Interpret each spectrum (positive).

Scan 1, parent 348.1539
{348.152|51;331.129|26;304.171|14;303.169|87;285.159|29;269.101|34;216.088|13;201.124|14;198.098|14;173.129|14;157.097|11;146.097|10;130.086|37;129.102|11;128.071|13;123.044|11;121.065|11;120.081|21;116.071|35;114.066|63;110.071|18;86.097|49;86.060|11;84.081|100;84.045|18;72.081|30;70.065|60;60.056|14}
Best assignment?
Best ion formula, uncertain: C15H23N3NaO5+. This ion alone may not settle the call. RT = 93 s

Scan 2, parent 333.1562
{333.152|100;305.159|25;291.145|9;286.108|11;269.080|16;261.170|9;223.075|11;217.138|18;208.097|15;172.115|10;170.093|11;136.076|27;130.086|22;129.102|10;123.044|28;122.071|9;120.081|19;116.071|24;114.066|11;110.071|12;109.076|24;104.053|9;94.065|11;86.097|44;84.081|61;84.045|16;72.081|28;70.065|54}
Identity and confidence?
Precursor loses C2H2O to 291.145. By mass alone: 116.071 C5H10NO2+, 86.097 C5H12N+, 84.081 C5H10N+, 72.081 C4H10N+, 70.065 C4H8N+. Commonly read as 86.097 (leucine or isoleucine immonium), 84.081 (lysine or pipecolate immonium), 70.065 (proline immonium), though other structures fit. Ranked ion formulas (unconfirmed): C16H21N4O4+ (95% of fragment height). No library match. RT = 94 s

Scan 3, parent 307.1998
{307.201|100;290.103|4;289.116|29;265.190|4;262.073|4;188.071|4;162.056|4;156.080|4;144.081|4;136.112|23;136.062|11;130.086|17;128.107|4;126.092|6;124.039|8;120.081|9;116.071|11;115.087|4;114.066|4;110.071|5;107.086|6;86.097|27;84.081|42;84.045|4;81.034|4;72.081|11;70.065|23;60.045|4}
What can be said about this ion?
Precursor loses C2H2O to 265.190. Best ion formula, uncertain: C17H27N2O3+. RT = 95 s

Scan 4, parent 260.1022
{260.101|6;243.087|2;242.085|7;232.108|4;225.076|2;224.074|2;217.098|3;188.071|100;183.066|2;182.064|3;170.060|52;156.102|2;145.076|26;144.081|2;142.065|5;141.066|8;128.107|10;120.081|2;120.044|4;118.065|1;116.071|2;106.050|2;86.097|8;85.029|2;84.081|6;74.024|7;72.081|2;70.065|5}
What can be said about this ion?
Best ion formula, uncertain: C13H14N3O3+. A better scan would help confirm this. RT = 95 s

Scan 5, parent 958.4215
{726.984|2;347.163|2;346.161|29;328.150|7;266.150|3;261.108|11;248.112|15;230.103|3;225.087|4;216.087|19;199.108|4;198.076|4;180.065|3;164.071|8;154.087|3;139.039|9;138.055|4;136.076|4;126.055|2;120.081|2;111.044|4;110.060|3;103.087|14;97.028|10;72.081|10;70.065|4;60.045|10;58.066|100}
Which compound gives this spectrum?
By mass alone: 103.087 C4H11N2O+, 72.081 C4H10N+, 60.045 C2H6NO+, 58.066 C3H8N+. No confident formula. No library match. RT = 116 s

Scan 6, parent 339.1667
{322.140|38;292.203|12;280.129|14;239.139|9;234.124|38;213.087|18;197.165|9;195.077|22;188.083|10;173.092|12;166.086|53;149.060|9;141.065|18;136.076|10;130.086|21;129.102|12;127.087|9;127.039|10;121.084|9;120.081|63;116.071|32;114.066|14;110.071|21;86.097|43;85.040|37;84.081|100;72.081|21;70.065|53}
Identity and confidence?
Precursor loses NH3 to 322.140. By mass alone: 120.081 C8H10N+, 86.097 C5H12N+, 85.040 C3H5N2O+, 84.081 C5H10N+, 70.065 C4H8N+. Commonly read as 120.081 (phenylalanine immonium), 86.097 (leucine or isoleucine immonium), 84.081 (lysine or pipecolate immonium), though other structures fit. Ranked ion formulas (unconfirmed): C15H23N4O5+ (97% of fragment height). If right, neutral C15H22N4O5, [M+H]+. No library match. RT = 116 s

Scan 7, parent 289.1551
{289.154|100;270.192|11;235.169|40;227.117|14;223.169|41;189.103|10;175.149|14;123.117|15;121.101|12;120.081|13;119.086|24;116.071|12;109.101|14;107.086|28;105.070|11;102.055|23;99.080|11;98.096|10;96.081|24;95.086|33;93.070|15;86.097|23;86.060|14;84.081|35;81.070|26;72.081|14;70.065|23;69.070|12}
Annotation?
Best ion formula, uncertain: C16H21N2O3+. This spectrum alone may not be enough to confirm it. RT = 131 s

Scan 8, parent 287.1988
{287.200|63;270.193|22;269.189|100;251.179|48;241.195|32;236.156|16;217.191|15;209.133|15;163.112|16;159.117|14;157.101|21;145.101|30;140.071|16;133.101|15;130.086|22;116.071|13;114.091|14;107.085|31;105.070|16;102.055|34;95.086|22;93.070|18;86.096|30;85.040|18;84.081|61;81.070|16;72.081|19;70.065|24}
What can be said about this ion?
Precursor loses H2O to 269.189, 2 H2O to 251.179, CH2O2 to 241.195. By mass alone: 145.101 C11H13+, 107.085 C8H11+, 86.096 C5H12N+, 84.081 C5H10N+, 70.065 C4H8N+. Commonly read as 86.096 (leucine or isoleucine immonium), 84.081 (lysine or pipecolate immonium), 70.065 (proline immonium), though other structures fit. No confident formula. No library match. RT = 131 s

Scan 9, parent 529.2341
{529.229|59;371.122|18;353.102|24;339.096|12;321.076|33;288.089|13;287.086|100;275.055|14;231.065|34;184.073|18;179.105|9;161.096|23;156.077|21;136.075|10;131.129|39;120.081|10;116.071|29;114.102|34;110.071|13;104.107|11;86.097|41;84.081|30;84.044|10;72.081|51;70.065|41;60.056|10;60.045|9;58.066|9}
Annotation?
By mass alone: 131.129 C5H15N4+, 86.097 C5H12N+, 84.081 C5H10N+, 72.081 C4H10N+, 70.065 C4H8N+. Commonly read as 84.081 (lysine or pipecolate immonium), 70.065 (proline immonium), though other structures fit. No confident formula. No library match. RT = 140 s

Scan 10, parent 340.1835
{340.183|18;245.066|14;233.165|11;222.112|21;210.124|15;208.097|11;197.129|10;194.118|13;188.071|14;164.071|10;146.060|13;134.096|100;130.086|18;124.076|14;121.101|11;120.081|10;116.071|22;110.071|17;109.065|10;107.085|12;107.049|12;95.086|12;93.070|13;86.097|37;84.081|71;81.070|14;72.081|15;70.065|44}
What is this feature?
By mass alone: 134.096 C9H12N+, 116.071 C5H10NO2+, 86.097 C5H12N+, 84.081 C5H10N+, 70.065 C4H8N+. Commonly read as 86.097 (leucine or isoleucine immonium), 84.081 (lysine or pipecolate immonium), 70.065 (proline immonium), though other structures fit. No confident formula. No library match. RT = 145 s

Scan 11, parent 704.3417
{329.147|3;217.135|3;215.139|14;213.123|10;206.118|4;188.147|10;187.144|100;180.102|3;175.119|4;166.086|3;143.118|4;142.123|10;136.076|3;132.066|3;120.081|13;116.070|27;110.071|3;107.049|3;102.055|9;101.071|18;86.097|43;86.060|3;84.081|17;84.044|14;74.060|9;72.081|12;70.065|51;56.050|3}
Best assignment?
By mass alone: 116.070 C5H10NO2+, 101.071 C4H9N2O+, 86.097 C5H12N+, 84.081 C5H10N+, 70.065 C4H8N+. Commonly read as 86.097 (leucine or isoleucine immonium), 84.081 (lysine or pipecolate immonium), 70.065 (proline immonium), though other structures fit. No confident formula. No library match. RT = 153 s

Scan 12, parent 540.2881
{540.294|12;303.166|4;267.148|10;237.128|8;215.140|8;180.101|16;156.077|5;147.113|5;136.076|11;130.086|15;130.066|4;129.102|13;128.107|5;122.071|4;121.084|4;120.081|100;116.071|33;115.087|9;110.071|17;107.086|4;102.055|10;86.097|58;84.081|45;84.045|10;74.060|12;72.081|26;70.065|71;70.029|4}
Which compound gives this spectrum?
By mass alone: 120.081 C8H10N+, 116.071 C5H10NO2+, 86.097 C5H12N+, 84.081 C5H10N+, 70.065 C4H8N+. Commonly read as 120.081 (phenylalanine immonium), 86.097 (leucine or isoleucine immonium), 84.081 (lysine or pipecolate immonium), though other structures fit. No confident formula. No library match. RT = 157 s

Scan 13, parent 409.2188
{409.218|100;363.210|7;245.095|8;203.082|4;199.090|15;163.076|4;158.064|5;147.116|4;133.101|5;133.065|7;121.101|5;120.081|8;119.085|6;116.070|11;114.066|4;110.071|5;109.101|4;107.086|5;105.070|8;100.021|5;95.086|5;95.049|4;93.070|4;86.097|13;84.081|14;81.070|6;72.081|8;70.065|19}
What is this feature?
By mass alone: 116.070 C5H10NO2+, 86.097 C5H12N+, 84.081 C5H10N+, 72.081 C4H10N+, 70.065 C4H8N+. Commonly read as 86.097 (leucine or isoleucine immonium), 84.081 (lysine or pipecolate immonium), 70.065 (proline immonium), though other structures fit. No confident formula. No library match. RT = 161 s

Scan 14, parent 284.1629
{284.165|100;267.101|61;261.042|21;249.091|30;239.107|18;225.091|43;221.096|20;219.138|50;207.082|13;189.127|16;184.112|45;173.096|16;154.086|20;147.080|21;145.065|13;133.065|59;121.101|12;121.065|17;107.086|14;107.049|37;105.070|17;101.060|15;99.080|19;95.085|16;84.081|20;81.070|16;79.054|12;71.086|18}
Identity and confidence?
Best ion formula, uncertain: C18H22NO2+. A better scan would help confirm this. RT = 166 s

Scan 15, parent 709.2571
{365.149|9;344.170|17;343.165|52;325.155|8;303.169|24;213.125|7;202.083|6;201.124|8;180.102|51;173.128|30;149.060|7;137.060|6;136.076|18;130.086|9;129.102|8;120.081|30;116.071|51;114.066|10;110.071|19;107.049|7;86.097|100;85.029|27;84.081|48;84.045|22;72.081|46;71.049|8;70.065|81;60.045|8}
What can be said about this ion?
By mass alone: 116.071 C5H10NO2+, 86.097 C5H12N+, 84.081 C5H10N+, 72.081 C4H10N+, 70.065 C4H8N+. Commonly read as 86.097 (leucine or isoleucine immonium), 84.081 (lysine or pipecolate immonium), 70.065 (proline immonium), though other structures fit. No confident formula. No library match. RT = 167 s

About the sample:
Organism: Mus musculus
Acquired on: Q Exactive
Preparation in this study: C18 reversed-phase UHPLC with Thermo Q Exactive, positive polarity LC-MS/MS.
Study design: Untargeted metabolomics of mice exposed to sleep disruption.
Treatment: sleep disruption (group not specified)
Method: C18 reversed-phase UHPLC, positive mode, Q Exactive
Strain: C57BL/6N
Title: ONR MouseStudy
Accession: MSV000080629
